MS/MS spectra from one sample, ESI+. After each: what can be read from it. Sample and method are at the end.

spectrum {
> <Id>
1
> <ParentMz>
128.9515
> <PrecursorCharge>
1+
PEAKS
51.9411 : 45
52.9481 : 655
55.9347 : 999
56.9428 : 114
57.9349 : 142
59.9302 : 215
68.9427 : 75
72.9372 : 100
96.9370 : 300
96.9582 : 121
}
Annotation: Reads as inorganic or metal-containing ion. Confidence 0.80.

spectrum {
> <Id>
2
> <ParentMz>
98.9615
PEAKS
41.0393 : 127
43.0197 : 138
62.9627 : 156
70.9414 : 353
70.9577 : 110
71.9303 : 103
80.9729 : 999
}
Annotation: Reads as inorganic or metal-containing ion. Confidence 0.80.

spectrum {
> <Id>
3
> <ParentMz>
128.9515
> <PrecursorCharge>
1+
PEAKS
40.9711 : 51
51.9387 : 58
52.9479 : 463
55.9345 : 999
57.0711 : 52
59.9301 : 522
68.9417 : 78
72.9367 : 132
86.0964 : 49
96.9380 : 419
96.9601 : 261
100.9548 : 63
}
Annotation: Reads as inorganic or metal-containing ion. Confidence 0.80.

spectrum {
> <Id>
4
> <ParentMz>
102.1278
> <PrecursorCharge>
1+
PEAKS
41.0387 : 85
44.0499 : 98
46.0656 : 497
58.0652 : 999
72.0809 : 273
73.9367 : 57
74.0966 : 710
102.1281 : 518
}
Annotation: [M+H]+ of C6H15N, probably Triethylamine, CCN(CC)CC. Confidence 0.80.
Structure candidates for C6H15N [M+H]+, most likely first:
- Triethylamine, CCN(CC)CC, p=80%
- not listed, p=20%
Fragment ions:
- 41.0387 = C3H5+
- 44.0499 = C2H6N+
- 46.0656 = C2H8N+
- 58.0652 = C3H8N+
- 72.0809 = C4H10N+
- 74.0966 = C4H12N+
- 102.1281 = C6H16N+ (precursor)

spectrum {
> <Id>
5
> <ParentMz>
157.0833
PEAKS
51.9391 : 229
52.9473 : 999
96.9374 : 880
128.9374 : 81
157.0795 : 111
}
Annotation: Reads as inorganic or metal-containing ion. Confidence 0.80.

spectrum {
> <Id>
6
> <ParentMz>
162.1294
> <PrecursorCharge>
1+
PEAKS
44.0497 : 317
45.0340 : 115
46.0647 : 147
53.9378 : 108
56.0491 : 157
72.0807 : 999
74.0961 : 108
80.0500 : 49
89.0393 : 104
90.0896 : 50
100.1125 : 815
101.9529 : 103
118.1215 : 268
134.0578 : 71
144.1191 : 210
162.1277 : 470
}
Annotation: Mass differences fit H2O to 144.1191. Small ions: 89.0393 C7H5+, 74.0961 C4H12N+, 72.0807 C4H10N+, 46.0647 C2H8N+, 44.0497 C2H6N+. No formula scored well. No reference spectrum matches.

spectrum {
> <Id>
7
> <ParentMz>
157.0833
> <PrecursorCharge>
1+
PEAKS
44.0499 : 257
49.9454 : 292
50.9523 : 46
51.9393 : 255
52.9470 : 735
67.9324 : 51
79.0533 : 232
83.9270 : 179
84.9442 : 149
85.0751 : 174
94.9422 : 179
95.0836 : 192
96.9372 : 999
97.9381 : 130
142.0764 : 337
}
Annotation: Reads as inorganic or metal-containing ion. Confidence 0.80.

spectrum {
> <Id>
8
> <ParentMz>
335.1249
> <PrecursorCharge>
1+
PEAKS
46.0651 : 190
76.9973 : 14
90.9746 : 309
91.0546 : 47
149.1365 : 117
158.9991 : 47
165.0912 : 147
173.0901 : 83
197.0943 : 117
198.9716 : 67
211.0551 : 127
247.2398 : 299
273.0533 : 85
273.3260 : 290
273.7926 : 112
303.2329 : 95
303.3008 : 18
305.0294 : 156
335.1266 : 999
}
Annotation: Small ions: 91.0546 C7H7+, 46.0651 C2H8N+. Commonly read as 91.0546 (benzyl or tropylium), though other structures fit. No formula scored well. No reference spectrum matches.

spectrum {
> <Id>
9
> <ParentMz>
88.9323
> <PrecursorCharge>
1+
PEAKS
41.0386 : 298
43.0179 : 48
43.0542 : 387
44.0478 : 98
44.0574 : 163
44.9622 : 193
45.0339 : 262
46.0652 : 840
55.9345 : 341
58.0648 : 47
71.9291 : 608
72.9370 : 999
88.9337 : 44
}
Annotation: Reads as iron adduct ion (FeHO2+). Confidence 0.97.

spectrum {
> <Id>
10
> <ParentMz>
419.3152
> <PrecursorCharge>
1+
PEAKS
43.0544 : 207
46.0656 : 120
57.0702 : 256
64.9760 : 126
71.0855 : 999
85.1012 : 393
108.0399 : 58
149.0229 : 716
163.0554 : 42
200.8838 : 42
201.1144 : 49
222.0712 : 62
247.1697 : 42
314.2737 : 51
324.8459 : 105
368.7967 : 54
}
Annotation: Tentatively Diisononyl phthalate, CC(C)CCCCCCOC(=O)c1ccccc1C(=O)OCCCCCCC(C)C or a related isomer (C26H42O4, [M+H]+). Confidence 0.67.
Structure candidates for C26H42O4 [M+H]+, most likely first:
- Diisononyl phthalate, CC(C)CCCCCCOC(=O)c1ccccc1C(=O)OCCCCCCC(C)C, p=67%
- Bis(3,5,5-trimethylhexyl) phthalate, CC(CCOC(=O)c1ccccc1C(=O)OCCC(C)CC(C)(C)C)CC(C)(C)C, p=8%
- not listed, p=25%
Fragment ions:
- 43.0544 = C3H7+
- 57.0702 = C4H9+
- 71.0855 = C5H11+
- 85.1012 = C6H13+
- 149.0229 = C8H5O3+
- 247.1697 = C16H23O2+

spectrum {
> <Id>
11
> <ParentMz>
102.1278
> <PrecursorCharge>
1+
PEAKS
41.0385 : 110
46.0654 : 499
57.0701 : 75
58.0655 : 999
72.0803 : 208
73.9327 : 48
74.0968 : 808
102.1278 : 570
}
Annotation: [M+H]+ of C6H15N, probably Triethylamine, CCN(CC)CC. Confidence 0.80.
Structure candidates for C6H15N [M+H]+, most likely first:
- Triethylamine, CCN(CC)CC, p=80%
- not listed, p=20%
Fragment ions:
- 41.0385 = C3H5+
- 46.0654 = C2H8N+
- 57.0701 = C4H9+
- 58.0655 = C3H8N+
- 72.0803 = C4H10N+
- 74.0968 = C4H12N+
- 102.1278 = C6H16N+ (precursor)

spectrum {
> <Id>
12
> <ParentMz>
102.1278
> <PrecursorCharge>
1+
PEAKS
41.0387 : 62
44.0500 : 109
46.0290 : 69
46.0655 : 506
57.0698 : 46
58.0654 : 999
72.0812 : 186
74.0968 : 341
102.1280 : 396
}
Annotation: [M+H]+ of C6H15N, probably Triethylamine, CCN(CC)CC. Confidence 0.80.
Structure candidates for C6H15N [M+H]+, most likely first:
- Triethylamine, CCN(CC)CC, p=80%
- not listed, p=20%
Fragment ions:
- 41.0387 = C3H5+
- 44.0500 = C2H6N+
- 46.0655 = C2H8N+
- 57.0698 = C4H9+
- 58.0654 = C3H8N+
- 72.0812 = C4H10N+
- 74.0968 = C4H12N+
- 102.1280 = C6H16N+ (precursor)

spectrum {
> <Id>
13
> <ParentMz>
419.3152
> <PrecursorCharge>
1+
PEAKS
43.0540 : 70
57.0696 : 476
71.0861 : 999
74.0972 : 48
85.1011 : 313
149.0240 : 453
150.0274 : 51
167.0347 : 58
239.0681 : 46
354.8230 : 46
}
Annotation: Ion formula probably C26H43O4+. This spectrum alone may not be enough to confirm it. Confidence 0.77.
Fragment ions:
- 43.0540 = C3H7+
- 57.0696 = C4H9+
- 71.0861 = C5H11+
- 85.1011 = C6H13+
- 149.0240 = C8H5O3+

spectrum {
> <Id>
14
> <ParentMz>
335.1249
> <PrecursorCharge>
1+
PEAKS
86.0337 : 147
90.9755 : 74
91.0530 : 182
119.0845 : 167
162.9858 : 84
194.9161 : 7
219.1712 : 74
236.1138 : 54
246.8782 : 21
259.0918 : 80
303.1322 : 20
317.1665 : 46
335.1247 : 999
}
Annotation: Ion formula probably C19H20NaO4+.

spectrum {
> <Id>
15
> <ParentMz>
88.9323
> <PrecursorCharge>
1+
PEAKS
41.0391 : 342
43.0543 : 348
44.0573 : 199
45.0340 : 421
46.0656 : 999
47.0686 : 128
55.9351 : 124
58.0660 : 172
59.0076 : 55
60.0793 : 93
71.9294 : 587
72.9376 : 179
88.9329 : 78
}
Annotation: Reads as iron adduct ion (FeHO2+). Confidence 0.97.

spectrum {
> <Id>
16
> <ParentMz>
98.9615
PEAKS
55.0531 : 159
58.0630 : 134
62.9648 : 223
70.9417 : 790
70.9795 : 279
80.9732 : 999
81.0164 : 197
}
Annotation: Reads as inorganic or metal-containing ion. Confidence 0.80.

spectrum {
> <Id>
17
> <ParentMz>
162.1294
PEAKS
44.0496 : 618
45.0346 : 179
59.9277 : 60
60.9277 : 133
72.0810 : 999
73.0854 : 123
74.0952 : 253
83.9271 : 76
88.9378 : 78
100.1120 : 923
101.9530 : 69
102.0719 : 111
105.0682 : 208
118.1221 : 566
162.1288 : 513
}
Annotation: Small ions: 100.1120 C6H14N+, 74.0952 C4H12N+, 72.0810 C4H10N+, 44.0496 C2H6N+. No formula scored well. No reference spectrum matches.

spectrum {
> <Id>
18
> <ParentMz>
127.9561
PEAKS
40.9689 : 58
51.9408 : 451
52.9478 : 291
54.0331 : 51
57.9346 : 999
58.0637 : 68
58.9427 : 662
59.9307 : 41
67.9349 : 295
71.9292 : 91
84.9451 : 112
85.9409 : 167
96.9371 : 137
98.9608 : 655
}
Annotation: Reads as inorganic or metal-containing ion. Confidence 0.80.

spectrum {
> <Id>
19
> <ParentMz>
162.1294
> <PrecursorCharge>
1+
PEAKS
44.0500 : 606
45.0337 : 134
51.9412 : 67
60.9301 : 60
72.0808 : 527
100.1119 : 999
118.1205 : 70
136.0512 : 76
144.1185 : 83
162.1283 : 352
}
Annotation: Small ions: 100.1119 C6H14N+, 72.0808 C4H10N+, 44.0500 C2H6N+. No formula scored well. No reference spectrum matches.

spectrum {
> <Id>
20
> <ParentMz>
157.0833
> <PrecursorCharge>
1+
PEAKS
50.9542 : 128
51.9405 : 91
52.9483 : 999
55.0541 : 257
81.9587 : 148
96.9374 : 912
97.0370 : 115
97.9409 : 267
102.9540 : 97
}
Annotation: Reads as inorganic or metal-containing ion. Confidence 0.80.

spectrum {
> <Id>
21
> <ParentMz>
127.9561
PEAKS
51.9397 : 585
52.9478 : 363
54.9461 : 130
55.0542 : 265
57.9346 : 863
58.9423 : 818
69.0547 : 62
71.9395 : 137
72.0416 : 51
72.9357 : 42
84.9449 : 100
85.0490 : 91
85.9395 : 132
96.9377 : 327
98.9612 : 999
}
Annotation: Reads as inorganic or metal-containing ion. Confidence 0.80.

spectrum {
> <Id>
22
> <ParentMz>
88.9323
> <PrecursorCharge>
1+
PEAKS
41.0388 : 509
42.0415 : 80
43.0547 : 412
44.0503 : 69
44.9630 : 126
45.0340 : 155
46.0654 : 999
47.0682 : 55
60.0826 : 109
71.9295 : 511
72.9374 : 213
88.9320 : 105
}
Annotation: Reads as iron adduct ion (FeHO2+). Confidence 0.97.

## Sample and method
Organism: Homo sapiens
Mass spectrometer: 6545 Q-TOF LC/MS
Study: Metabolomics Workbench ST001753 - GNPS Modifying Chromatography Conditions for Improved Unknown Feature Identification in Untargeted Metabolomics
